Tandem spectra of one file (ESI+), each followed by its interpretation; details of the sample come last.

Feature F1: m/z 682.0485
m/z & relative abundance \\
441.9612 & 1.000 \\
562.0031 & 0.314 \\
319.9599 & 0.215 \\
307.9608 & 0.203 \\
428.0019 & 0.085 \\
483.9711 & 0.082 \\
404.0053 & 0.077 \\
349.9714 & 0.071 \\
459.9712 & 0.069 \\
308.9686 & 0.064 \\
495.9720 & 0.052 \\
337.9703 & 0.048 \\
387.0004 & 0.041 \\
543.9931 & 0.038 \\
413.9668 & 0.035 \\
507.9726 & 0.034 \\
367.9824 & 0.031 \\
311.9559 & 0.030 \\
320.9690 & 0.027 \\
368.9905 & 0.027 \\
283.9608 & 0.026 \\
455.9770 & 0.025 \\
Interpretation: Reads as inorganic or metal-containing ion. It comes off at 1.9 min.

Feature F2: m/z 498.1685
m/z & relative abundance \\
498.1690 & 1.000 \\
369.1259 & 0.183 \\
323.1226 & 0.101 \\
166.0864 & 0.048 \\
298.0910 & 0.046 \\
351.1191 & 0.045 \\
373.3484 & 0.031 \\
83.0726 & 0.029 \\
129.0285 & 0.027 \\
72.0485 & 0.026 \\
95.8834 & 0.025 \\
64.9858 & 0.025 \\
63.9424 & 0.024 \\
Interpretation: Ion formula C19H29N3NaO11+; adduct and structure open. Another ion of the same compound would help confirm this. It comes off at 2.1 min.

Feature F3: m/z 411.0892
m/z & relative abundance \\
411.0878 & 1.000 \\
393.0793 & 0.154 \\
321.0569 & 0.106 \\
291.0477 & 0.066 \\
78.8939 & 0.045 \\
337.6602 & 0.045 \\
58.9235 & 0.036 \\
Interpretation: Likely formula C16H20O11 ([M+Na]+, ion C16H20NaO11+). It comes off at 2.1 min.

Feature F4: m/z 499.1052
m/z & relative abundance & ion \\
499.1049 & 1.000 & C19H24NaO14+ precursor \\
337.0521 & 0.994 & C13H14NaO9+ \\
82.8665 & 0.063 &  \\
365.7223 & 0.051 &  \\
140.9403 & 0.046 &  \\
272.9476 & 0.044 &  \\
75.9880 & 0.041 &  \\
Interpretation: Ion formula probably C19H24NaO14+. It comes off at 2.3 min.

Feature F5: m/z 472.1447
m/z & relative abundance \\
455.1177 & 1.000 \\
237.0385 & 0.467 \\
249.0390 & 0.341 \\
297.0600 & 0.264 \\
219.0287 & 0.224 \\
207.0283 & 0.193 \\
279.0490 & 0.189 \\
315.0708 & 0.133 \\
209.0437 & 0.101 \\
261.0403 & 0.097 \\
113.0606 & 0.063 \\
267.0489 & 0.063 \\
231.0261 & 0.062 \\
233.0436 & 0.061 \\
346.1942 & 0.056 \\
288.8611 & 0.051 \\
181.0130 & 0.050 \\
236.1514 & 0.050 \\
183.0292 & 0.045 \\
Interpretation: Mass differences fit NH3 to 455.1177. It comes off at 4.5 min.

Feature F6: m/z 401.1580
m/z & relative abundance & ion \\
401.1573 & 1.000 & C22H25O7+ precursor \\
167.0700 & 0.320 & C9H11O3+ \\
383.1479 & 0.278 & C22H23O6+ (loss of H2O) \\
330.1085 & 0.272 &  \\
221.0797 & 0.112 &  \\
219.1016 & 0.105 & C13H15O3+ \\
351.1243 & 0.100 &  \\
291.1028 & 0.091 &  \\
181.0495 & 0.090 & C9H9O4+ \\
247.0970 & 0.090 & C14H15O4+ \\
368.1226 & 0.089 &  \\
369.1307 & 0.069 &  \\
187.0757 & 0.066 & C12H11O2+ \\
159.0806 & 0.061 & C11H11O+ \\
339.1192 & 0.053 &  \\
217.0865 & 0.050 & C13H13O3+ \\
195.0654 & 0.049 & C10H11O4+ \\
330.0743 & 0.047 & C17H14O7+• \\
205.0860 & 0.044 & C12H13O3+ \\
Interpretation: Likely syringaresinol, COc1cc(C2OCC3C(c4cc(OC)c(O)c(OC)c4)OCC23)cc(OC)c1O (C22H26O8, [M+H-H2O]+). It comes off at 4.6 min.
Chance of each structure for C22H26O8 [M+H-H2O]+: syringaresinol, COc1cc(C2OCC3C(c4cc(OC)c(O)c(OC)c4)OCC23)cc(OC)c1O (87%); something else (13%)

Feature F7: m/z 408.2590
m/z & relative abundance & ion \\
201.1480 & 1.000 & C11H21O3+ \\
408.2582 & 0.186 & C19H38NO8+ precursor \\
183.1375 & 0.159 & C11H19O2+ \\
123.1170 & 0.102 & C9H15+ \\
211.1325 & 0.072 & C12H19O3+ \\
175.1486 & 0.055 & C13H19+ \\
165.1261 & 0.053 &  \\
247.7251 & 0.051 &  \\
173.1854 & 0.048 &  \\
133.1007 & 0.047 & C10H13+ \\
260.1906 & 0.042 &  \\
67.0292 & 0.041 &  \\
87.0070 & 0.041 & C3H3O3+ \\
Interpretation: Likely formula C19H34O8 ([M+NH4]+, ion C19H38NO8+). It comes off at 4.7 min.

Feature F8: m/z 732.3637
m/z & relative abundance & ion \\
229.1793 & 1.000 & C13H25O3+ \\
193.1579 & 0.224 & C13H21O+ \\
211.1685 & 0.203 & C13H23O2+ \\
145.0492 & 0.182 & C6H9O4+ \\
175.1475 & 0.175 & C13H19+ \\
151.1477 & 0.155 & C11H19+ \\
85.0287 & 0.110 & C4H5O2+ \\
163.0601 & 0.097 & C6H11O5+ \\
127.0386 & 0.061 & C6H7O3+ \\
95.0858 & 0.053 & C7H11+ \\
82.8700 & 0.044 &  \\
428.2806 & 0.043 &  \\
212.1407 & 0.037 &  \\
272.0909 & 0.036 &  \\
350.8846 & 0.032 &  \\
184.0143 & 0.029 &  \\
52.9998 & 0.025 &  \\
Interpretation: Ion formula probably C31H58NO18+. It comes off at 5.0 min.
Chance of each structure for C31H54O18 [M+NH4]+: CCCC(=O)CCCCCC(=O)CCCOC1OC(COC2OC(CO)C(O)C(O)C2O)C(O)C(OC2OC(CO)C(O)C(O)C2O)C1O (34%); something else (66%)

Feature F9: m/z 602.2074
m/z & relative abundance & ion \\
177.0544 & 1.000 & C10H9O3+ \\
167.0700 & 0.470 & C9H11O3+ \\
168.0737 & 0.198 &  \\
220.1046 & 0.081 &  \\
353.0843 & 0.069 &  \\
313.7863 & 0.057 &  \\
532.2178 & 0.052 &  \\
183.9982 & 0.049 &  \\
284.0490 & 0.048 &  \\
93.9177 & 0.047 &  \\
87.9295 & 0.046 &  \\
159.8805 & 0.045 &  \\
Interpretation: Ion formula probably C26H36NO15+. It comes off at 5.1 min.

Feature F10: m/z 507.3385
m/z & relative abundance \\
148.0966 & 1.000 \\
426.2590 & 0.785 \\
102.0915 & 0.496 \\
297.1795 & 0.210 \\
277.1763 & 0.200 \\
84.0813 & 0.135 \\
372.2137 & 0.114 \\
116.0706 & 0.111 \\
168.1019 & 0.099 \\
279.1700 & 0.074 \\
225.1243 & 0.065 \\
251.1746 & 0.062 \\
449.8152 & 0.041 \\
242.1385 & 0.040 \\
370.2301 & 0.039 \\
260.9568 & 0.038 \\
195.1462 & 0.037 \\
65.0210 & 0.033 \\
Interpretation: Small ions: 168.1019 C9H14NO2+, 148.0966 C6H14NO3+, 116.0706 C5H10NO2+, 102.0915 C5H12NO+, 84.0813 C5H10N+. Tentative formulas, best first: C23H47N4O8+ (score 0.08, explains 70%). It comes off at 5.2 min.

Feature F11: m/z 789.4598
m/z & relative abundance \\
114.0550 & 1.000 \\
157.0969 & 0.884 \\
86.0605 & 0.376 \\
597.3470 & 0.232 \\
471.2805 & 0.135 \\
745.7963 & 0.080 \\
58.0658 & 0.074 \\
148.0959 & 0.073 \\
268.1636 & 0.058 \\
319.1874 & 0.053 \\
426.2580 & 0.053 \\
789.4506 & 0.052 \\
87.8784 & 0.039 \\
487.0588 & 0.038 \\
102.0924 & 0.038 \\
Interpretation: Small ions: 157.0969 C7H13N2O2+, 114.0550 C5H8NO2+, 86.0605 C4H8NO+. It comes off at 5.2 min.

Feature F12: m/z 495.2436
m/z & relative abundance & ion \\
193.1585 & 1.000 & C13H21O+ \\
151.1479 & 0.712 & C11H19+ \\
211.1685 & 0.514 & C13H23O2+ \\
175.1478 & 0.363 & C13H19+ \\
229.1795 & 0.220 & C13H25O3+ \\
95.0857 & 0.182 & C7H11+ \\
81.0704 & 0.086 & C6H9+ \\
111.1164 & 0.079 & C8H15+ \\
247.1894 & 0.069 &  \\
149.1326 & 0.069 & C11H17+ \\
337.6643 & 0.061 &  \\
194.8029 & 0.057 &  \\
109.1011 & 0.054 & C8H13+ \\
73.1077 & 0.050 &  \\
64.0597 & 0.050 &  \\
56.0635 & 0.045 &  \\
Interpretation: Ion formula probably C22H39O12+. It comes off at 5.3 min.

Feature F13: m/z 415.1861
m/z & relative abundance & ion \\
166.0860 & 1.000 & C9H12NO2+ \\
102.0552 & 0.861 & C4H8NO2+ \\
232.0963 & 0.230 & C13H14NO3+ \\
184.0963 & 0.191 & C9H14NO3+ \\
267.1344 & 0.121 & C13H19N2O4+ \\
84.0812 & 0.103 & C5H10N+ \\
138.0911 & 0.091 & C8H12NO+ \\
56.0502 & 0.086 & C3H6N+ \\
156.1014 & 0.063 & C8H14NO2+ \\
250.1061 & 0.041 &  \\
342.2117 & 0.031 &  \\
96.0449 & 0.028 &  \\
323.2187 & 0.025 &  \\
131.0497 & 0.024 &  \\
231.0302 & 0.024 &  \\
91.0543 & 0.023 &  \\
105.9185 & 0.022 &  \\
290.7136 & 0.022 &  \\
Interpretation: Likely formula C22H26N2O6 ([M+H]+, ion C22H27N2O6+). It comes off at 5.8 min.

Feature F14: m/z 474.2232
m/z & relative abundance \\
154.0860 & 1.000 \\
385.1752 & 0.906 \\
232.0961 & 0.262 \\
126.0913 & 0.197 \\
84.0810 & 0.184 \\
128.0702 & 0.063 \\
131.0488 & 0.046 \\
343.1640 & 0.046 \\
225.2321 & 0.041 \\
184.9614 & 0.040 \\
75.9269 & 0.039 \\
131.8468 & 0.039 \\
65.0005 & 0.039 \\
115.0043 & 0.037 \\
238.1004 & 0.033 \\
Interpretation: Small ions: 154.0860 C8H12NO2+, 128.0702 C6H10NO2+, 126.0913 C7H12NO+, 84.0810 C5H10N+. Commonly read as 84.0810 (lysine or pipecolate immonium), though other structures fit. It comes off at 6.2 min.

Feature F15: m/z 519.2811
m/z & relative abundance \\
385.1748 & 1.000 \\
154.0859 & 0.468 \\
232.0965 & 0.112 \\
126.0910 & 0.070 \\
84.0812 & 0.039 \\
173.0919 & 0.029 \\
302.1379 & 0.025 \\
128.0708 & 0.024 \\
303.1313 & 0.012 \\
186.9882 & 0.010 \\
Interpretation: Small ions: 154.0859 C8H12NO2+, 126.0910 C7H12NO+. Tentative formulas, best first: C26H39N4O7+ (score 0.25, explains 97%). It comes off at 6.2 min.

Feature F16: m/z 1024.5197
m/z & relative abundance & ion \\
1024.5181 & 1.000 & C49H75N7NaO15+ precursor \\
895.4403 & 0.638 & C43H64N6NaO13+ \\
692.3248 & 0.390 &  \\
563.2467 & 0.249 &  \\
648.3354 & 0.228 &  \\
992.4924 & 0.084 & C48H71N7NaO14+ (loss of CH4O) \\
821.4044 & 0.033 &  \\
674.3167 & 0.032 &  \\
877.4248 & 0.031 & C46H61N4O13+ \\
789.3807 & 0.031 &  \\
424.1851 & 0.031 &  \\
496.2055 & 0.029 &  \\
948.5037 & 0.027 & C47H71N7NaO12+ (loss of C2H4O3) \\
849.4335 & 0.019 &  \\
450.2008 & 0.016 &  \\
745.3861 & 0.015 &  \\
581.2561 & 0.015 &  \\
519.2556 & 0.015 &  \\
194.0780 & 0.015 &  \\
710.3372 & 0.013 &  \\
1006.5146 & 0.013 &  \\
747.1287 & 0.013 &  \\
Interpretation: Likely C=C1C(=O)NC(C)C(=O)N(C)C(C)C(=O)NC(C(OC(=O)C(NC(=O)CC)C(O)C(C)C)C(C)C)C(=O)N(C)C(C(C)OC)C(=O)OC(C(C)C)C(NC(C)=O)C(=O)OC(Cc2ccccc2)C(=O)N1C or a close isomer (C49H75N7O15, [M+Na]+). It comes off at 8.3 min.
Chance of each structure for C49H75N7O15 [M+Na]+: C=C1C(=O)NC(C)C(=O)N(C)C(C)C(=O)NC(C(OC(=O)C(NC(=O)CC)C(O)C(C)C)C(C)C)C(=O)N(C)C(C(C)OC)C(=O)OC(C(C)C)C(NC(C)=O)C(=O)OC(Cc2ccccc2)C(=O)N1C (36%); C=C(C(=O)NC(C)C(=O)N(C)C(C)C(=O)NC(C(=O)N(C)C(C(=O)O)C(C)OC)C(OC(=O)C(NC(=O)CC)C(O)C(C)C)C(C)C)N(C)C(=O)C(Cc1ccccc1)OC(=O)C(=CC(C)C)NC(C)=O (8%); something else (56%)

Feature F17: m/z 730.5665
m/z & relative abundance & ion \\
59.0498 & 1.000 & C3H7O+ \\
173.1534 & 0.311 & C10H21O2+ \\
115.1118 & 0.260 & C7H15O+ \\
117.0911 & 0.122 & C6H13O2+ \\
57.0706 & 0.072 & C4H9+ \\
101.0964 & 0.040 & C6H13O+ \\
231.1954 & 0.032 &  \\
175.1322 & 0.017 &  \\
57.0342 & 0.017 &  \\
159.1373 & 0.013 &  \\
184.0724 & 0.012 &  \\
233.1745 & 0.012 &  \\
Interpretation: Likely formula C37H76O12 ([M+NH4]+, ion C37H80NO12+). Class: Organooxygen compounds. It comes off at 8.4 min.
Chance of each structure for C37H76O12 [M+NH4]+: CCCCOCC(C)OCC(C)OCC(C)OCC(C)OCC(C)OCC(C)OCC(C)OCC(C)OCC(C)OCC(C)OCC(C)O (19%); CCCCOC(C)COC(C)COC(C)COC(C)COC(C)COC(C)COC(C)COC(C)COC(C)COC(C)COC(C)CO (19%); CCCCOCCCOCCCOCCCOCCCOCCCOCCCOCCCOCCCOCCCOCCCOCCCO (3%); something else (59%)

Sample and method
Organism: Ardisia crenata
Instrument: Orbitrap Fusion
Run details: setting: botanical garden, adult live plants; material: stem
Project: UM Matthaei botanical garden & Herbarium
Keywords: Plant peptides
